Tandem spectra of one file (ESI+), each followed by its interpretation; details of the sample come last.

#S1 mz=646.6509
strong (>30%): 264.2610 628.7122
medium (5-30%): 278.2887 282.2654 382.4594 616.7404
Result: The ion is C43H84NO2+. This scan alone may not settle the call. Much of the strong signal is not assigned to this ion. Retention 3991 s.

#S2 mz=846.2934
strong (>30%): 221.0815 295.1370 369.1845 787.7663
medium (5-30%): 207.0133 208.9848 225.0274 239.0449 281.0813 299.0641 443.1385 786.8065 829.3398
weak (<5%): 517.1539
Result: Likely siloxane background ion. This scan alone may not settle the call. (p = 0.93). Retention 3992 s.

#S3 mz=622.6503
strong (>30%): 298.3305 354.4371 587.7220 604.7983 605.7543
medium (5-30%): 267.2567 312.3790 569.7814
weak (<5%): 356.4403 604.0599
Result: Tentative composition C41H84NO2+. Much of the strong signal is not assigned to this ion. Retention 3997 s.

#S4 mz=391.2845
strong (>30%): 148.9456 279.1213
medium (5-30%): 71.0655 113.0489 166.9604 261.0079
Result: Tentative composition C24H39O4+. This scan alone may not settle the call. Much of the strong signal is not assigned to this ion. Retention 4016 s.

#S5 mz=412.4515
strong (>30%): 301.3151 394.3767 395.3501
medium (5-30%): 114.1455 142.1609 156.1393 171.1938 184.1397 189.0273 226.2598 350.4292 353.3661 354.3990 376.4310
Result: The ion is C27H58NO+. This scan alone may not settle the call. Much of the strong signal is not assigned to this ion. Retention 4017 s.

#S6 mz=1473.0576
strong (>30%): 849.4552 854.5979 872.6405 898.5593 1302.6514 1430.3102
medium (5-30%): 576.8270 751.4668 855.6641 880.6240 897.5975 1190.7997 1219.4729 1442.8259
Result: Tentative composition C81H152NO17P2+. This scan alone may not settle the call. Much of the strong signal is not assigned to this ion. Retention 4018 s.

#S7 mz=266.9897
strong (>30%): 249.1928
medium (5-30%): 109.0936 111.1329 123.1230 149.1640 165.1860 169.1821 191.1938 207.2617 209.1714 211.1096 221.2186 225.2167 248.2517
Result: Likely inorganic or metal-containing ion. This scan alone may not settle the call. (p = 0.78). Retention 4020 s.

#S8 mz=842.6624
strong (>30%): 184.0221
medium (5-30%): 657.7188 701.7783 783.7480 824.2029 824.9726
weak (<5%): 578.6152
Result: Tentative composition C48H93NO8P+. This scan alone may not settle the call. Retention 4022 s.

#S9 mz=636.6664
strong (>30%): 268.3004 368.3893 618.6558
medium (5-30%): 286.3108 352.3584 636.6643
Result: Tentatively N-[(2S,3R)-3-hydroxyoctadecan-2-yl]tetracosanamide, CCCCCCCCCCCCCCCCCCCCCCCC(=O)NC(C)C(O)CCCCCCCCCCCCCCC or a related isomer (C42H85NO2, [M+H]+). (p = 0.53). Retention 4026 s.
Fragment ions: m/z 268.3004 C18H38N+; m/z 286.3108 C18H40NO+; m/z 352.3584 C23H46NO+; m/z 368.3893 C24H50NO+; m/z 618.6558 C42H84NO+ (H2O lost); m/z 636.6643 C42H86NO2+ (precursor)
Possible structures for C42H85NO2 [M+H]+ (probability): N-[(2S,3R)-3-hydroxyoctadecan-2-yl]tetracosanamide, CCCCCCCCCCCCCCCCCCCCCCCC(=O)NC(C)C(O)CCCCCCCCCCCCCCC: 0.53; N-(1-hydroxyoctadecan-2-yl)tetracosanamide, CCCCCCCCCCCCCCCCCCCCCCCC(=O)NC(CO)CCCCCCCCCCCCCCCC: 0.05; none of these: 0.42

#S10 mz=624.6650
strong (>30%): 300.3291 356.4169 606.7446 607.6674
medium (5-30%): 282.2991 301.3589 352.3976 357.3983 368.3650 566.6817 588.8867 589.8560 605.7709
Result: Likely inorganic or metal-containing ion. This scan alone may not settle the call. (p = 0.78). Retention 4029 s.

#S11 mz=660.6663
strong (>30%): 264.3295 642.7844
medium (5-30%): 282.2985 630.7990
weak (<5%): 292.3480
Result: The ion is C44H86NO2+. This scan alone may not settle the call. Much of the strong signal is not assigned to this ion. Retention 4032 s.

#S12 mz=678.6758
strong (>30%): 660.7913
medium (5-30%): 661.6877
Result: Tentative composition C44H88NO3+. This scan alone may not settle the call. Much of the strong signal is not assigned to this ion. Retention 4034 s.

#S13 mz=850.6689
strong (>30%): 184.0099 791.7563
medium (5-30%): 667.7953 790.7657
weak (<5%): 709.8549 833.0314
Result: Tentative composition C50H93NO7P+. Much of the strong signal is not assigned to this ion. Retention 4044 s.

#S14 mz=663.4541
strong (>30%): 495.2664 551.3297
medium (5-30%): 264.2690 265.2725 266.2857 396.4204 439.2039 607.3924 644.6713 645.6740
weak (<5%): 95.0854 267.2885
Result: Likely Tris(2,4-di-tert-butylphenyl)phosphate, CC(C)(C)c1ccc(OP(=O)(Oc2ccc(C(C)(C)C)cc2C(C)(C)C)Oc2ccc(C(C)(C)C)cc2C(C)(C)C)c(C(C)(C)C)c1 (C42H63O4P, [M+H]+). Likely class: Organic phosphoric acids and derivatives. (p = 0.76). Retention 4044 s.
Fragment ions: m/z 95.0854 C7H11+; m/z 439.2039 C26H32O4P+; m/z 495.2664 C30H40O4P+ (C12H24 lost); m/z 551.3297 C34H48O4P+ (C8H16 lost); m/z 607.3924 C38H56O4P+ (C4H8 lost)
Possible structures for C42H63O4P [M+H]+ (probability): Tris(2,4-di-tert-butylphenyl)phosphate, CC(C)(C)c1ccc(OP(=O)(Oc2ccc(C(C)(C)C)cc2C(C)(C)C)Oc2ccc(C(C)(C)C)cc2C(C)(C)C)c(C(C)(C)C)c1: 0.76; tris(3,5-ditert-butylphenyl) phosphate, CC(C)(C)c1cc(OP(=O)(Oc2cc(C(C)(C)C)cc(C(C)(C)C)c2)Oc2cc(C(C)(C)C)cc(C(C)(C)C)c2)cc(C(C)(C)C)c1: 0.04; none of these: 0.20

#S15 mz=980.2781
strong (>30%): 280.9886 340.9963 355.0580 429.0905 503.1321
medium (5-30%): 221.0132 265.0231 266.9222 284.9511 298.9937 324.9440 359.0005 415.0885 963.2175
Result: Likely siloxane background ion. This scan alone may not settle the call. (p = 0.93). Retention 4049 s.

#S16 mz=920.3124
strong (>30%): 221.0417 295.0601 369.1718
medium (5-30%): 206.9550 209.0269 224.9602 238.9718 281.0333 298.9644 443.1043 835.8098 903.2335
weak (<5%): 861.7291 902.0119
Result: Likely siloxane background ion. This scan alone may not settle the call. (p = 0.93). Retention 4053 s.

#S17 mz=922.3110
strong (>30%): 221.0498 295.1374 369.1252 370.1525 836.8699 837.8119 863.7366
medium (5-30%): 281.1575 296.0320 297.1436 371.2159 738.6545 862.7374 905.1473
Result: Likely siloxane background ion. This scan alone may not settle the call. (p = 0.93). Retention 4056 s.

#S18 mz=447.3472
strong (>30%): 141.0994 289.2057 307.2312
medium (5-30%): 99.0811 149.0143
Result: Likely formula C28H46O4 ([M+H]+, ion C28H47O4+). Much of the strong signal is not assigned to this ion. Retention 4068 s.

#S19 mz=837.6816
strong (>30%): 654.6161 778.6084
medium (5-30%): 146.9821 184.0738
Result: Probably SM 42:1;O2, C47H95N2O6P, as [M+Na]+. (p = 0.83). Retention 4071 s.
Fragment ions: m/z 146.9821 C2H5NaO4P+; m/z 654.6161 C42H81NNaO2+ (C5H14NO4P lost); m/z 778.6084 C44H86NNaO6P+ (C3H9N lost)

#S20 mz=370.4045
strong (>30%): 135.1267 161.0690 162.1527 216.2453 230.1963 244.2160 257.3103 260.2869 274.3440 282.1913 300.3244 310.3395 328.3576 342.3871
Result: Neutral losses: C3H6 to 328.3576. No formula scored well. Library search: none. Retention 4073 s.

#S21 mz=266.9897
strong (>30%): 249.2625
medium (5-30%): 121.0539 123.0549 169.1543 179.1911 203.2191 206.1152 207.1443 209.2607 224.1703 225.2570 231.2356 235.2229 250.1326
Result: Likely inorganic or metal-containing ion. This scan alone may not settle the call. (p = 0.78). Retention 4081 s.

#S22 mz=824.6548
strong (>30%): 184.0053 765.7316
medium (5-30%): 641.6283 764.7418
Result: Tentative composition C48H91NO7P+. This scan alone may not settle the call. Much of the strong signal is not assigned to this ion. Retention 4082 s.

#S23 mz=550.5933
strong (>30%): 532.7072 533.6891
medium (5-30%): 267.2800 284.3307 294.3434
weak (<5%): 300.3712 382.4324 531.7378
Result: Tentative composition C37H76NO+. This scan alone may not settle the call. Retention 4084 s.

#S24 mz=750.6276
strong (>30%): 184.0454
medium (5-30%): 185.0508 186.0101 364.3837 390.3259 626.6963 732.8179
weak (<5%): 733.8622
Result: Tentative composition C45H84NO7+. This scan alone may not settle the call. (p = 0.52). Retention 4088 s.
Fragment ions: m/z 184.0454 C4H10NO7+

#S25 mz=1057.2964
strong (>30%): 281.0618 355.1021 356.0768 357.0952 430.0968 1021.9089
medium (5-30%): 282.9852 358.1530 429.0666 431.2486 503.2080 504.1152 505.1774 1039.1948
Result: Likely siloxane background ion. This scan alone may not settle the call. (p = 0.93). Retention 4105 s.

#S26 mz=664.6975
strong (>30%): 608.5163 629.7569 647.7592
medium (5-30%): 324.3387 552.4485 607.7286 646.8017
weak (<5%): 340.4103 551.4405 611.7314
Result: Tentative composition C44H90NO2+. This scan alone may not settle the call. Much of the strong signal is not assigned to this ion. Retention 4109 s.

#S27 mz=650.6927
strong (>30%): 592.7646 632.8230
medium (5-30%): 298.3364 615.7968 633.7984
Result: Likely inorganic or metal-containing ion. (p = 0.65). Retention 4115 s.

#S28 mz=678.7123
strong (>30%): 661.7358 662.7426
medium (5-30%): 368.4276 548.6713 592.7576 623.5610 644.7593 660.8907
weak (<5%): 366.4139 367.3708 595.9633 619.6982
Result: Likely inorganic or metal-containing ion. (p = 0.65). Retention 4119 s.

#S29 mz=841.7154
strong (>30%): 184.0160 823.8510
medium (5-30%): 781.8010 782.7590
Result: Probably SM 44:2;O2, C49H97N2O6P, as [M+H]+. This scan alone may not settle the call. (p = 0.84). Retention 4121 s.
Fragment ions: m/z 184.0160 C7H7NO3P+

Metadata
Organism: Homo sapiens
Acquired on: LTQ Orbitrap Velos
Preparation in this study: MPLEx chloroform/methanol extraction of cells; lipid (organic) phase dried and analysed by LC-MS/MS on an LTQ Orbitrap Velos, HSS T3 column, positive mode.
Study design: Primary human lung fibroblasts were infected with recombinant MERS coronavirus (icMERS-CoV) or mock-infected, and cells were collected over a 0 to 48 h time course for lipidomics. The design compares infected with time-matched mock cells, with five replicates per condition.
Run details: method: lipidomics LC-MS/MS, positive mode, HSS T3, LTQ Orbitrap Velos; material: primary lung fibroblasts; treatment: icMERS-CoV infection; time: 48 h
Project: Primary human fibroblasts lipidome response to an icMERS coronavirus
